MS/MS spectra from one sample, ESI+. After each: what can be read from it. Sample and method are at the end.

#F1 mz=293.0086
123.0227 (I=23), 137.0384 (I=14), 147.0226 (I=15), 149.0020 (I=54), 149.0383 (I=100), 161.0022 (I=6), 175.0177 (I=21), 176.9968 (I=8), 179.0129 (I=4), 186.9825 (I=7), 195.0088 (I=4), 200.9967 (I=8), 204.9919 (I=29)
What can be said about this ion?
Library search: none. Ranked ion formulas (unconfirmed): C8H11N2O6P2+ (92% of fragment height). Eluted at 2.5 min.

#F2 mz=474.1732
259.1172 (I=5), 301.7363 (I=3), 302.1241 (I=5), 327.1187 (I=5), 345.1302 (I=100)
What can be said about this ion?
Tentatively Folinic acid, Nc1nc(=O)c2c([nH]1)NCC(CNc1ccc(C(=O)NC(CCC(=O)O)C(=O)O)cc1)N2C=O or a related isomer (C20H23N7O7, [M+H]+). Confidence 0.64. Eluted at 3.1 min.
Possible structures for C20H23N7O7 [M+H]+ (probability): Folinic acid, Nc1nc(=O)c2c([nH]1)NCC(CNc1ccc(C(=O)NC(CCC(=O)O)C(=O)O)cc1)N2C=O: 29% | CN1C(=O)c2nc(N)nc(=O)n2CC1CNc1ccc(C(=O)NC(CCC(=O)O)C(=O)O)cc1: 15% | 10-Formyltetrahydrofolate, Nc1nc2c(c(=O)[nH]1)NC(CN(C=O)c1ccc(C(=O)NC(CCC(=O)O)C(=O)O)cc1)CN2: 5% | Nc1nc(O)c2c(n1)NC(CNc1ccc(C(=O)NC(CCC(=O)O)C(=O)O)cc1)CN2C=O: 5% | not listed: 46%
Annotated peaks: m/z 302.1241 C14H16N5O3+ | m/z 327.1187 C15H15N6O3+ | m/z 345.1302 C15H17N6O4+

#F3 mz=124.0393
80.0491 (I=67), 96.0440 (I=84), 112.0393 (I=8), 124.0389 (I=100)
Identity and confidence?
Likely nicotinic acid, O=C(O)c1cccnc1 or a close isomer (C6H5NO2, [M+H]+). Confidence 0.75. Eluted at 2.5 min.
Possible structures for C6H5NO2 [M+H]+ (probability): nicotinic acid, O=C(O)c1cccnc1: 37% | Isonicotinic acid, O=C(O)c1ccncc1: 7% | 1,4-dihydrofuro[3,4-b]pyrrol-6-one, O=C1OCc2cc[nH]c21: 3% | not listed: 53%
Annotated peaks: m/z 80.0491 C5H6N+ (CO2 lost) | m/z 96.0440 C5H6NO+ (CO lost) | m/z 124.0389 C6H6NO2+ (precursor)

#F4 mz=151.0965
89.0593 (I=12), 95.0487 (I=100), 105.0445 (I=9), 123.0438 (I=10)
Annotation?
C6H15O4+; most likely C6H14O4 as [M+H]+. No structure assigned. Eluted at 2.8 min.

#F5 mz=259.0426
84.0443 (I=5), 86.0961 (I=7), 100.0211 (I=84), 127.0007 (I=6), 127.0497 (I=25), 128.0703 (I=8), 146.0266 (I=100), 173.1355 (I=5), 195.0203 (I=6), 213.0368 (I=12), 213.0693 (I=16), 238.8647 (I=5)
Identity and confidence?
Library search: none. No formula scored well. Precursor loses CH2O2 to 213.0368. Fragments with one fitting formula: 127.0497 C5H7N2O2+. Eluted at 2.9 min.

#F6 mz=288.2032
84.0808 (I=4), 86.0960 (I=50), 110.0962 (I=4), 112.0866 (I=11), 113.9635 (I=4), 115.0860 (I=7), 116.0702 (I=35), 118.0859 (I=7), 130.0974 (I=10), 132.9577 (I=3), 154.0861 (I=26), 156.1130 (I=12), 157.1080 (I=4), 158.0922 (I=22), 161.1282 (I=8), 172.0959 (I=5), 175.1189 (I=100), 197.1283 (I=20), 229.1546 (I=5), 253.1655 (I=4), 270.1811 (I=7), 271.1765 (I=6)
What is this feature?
Likely isoleucylarginine, CCC(C)C(N)C(=O)NC(CCCN=C(N)N)C(=O)O or a close isomer (C12H25N5O3, [M+H]+). Class: Carboxylic acids and derivatives. Confidence 0.74. Eluted at 2.6 min.
Possible structures for C12H25N5O3 [M+H]+ (probability): LR dipeptide, CC(C)CC(N)C(=O)NC(CCCN=C(N)N)C(=O)O: 24% | isoleucylarginine, CCC(C)C(N)C(=O)NC(CCCN=C(N)N)C(=O)O: 13% | not listed: 63%
Annotated peaks: m/z 84.0808 C5H10N+ | m/z 86.0960 C5H12N+ | m/z 110.0962 C7H12N+ | m/z 112.0866 C5H10N3+ | m/z 115.0860 C5H11N2O+ | m/z 116.0702 C5H10NO2+ | m/z 118.0859 C5H12NO2+ | m/z 130.0974 C5H12N3O+ | m/z 154.0861 C8H12NO2+ | m/z 156.1130 C7H14N3O+ | m/z 157.1080 C6H13N4O+ | m/z 158.0922 C6H12N3O2+ | m/z 161.1282 C7H17N2O2+ | m/z 172.0959 C8H14NO3+ | m/z 175.1189 C6H15N4O2+ | m/z 197.1283 C10H17N2O2+ (C2H9N3O lost) | m/z 229.1546 C11H21N2O3+ (CH5N3 lost) | m/z 271.1765 C12H23N4O3+ (NH3 lost)

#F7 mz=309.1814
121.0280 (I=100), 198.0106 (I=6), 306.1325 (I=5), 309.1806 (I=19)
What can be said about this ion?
C16H25N2O4+; most likely C16H24N2O4 as [M+H]+. No structure assigned. This scan alone may not settle the call. Confidence 0.82. Eluted at 3.1 min.
Annotated peaks: m/z 121.0280 C7H5O2+ | m/z 309.1806 C16H25N2O4+ (precursor)

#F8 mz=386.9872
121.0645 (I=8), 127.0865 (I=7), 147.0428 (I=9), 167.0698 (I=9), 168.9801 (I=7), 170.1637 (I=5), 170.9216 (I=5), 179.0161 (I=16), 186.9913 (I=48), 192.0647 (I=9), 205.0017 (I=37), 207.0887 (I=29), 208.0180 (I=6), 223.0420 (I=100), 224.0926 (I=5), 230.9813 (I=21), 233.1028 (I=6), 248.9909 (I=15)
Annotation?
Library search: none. No formula scored well. Fragments with one fitting formula: 167.0698 C9H11O3+, 127.0865 C6H11N2O+, 121.0645 C8H9O+. Eluted at 2.8 min.

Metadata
MS platform: Orbitrap Fusion
Method: HSS T3 reversed-phase LC, positive ESI, Orbitrap Fusion
Run type: pooled QC
Data set: Sorghum Root Metabolomics
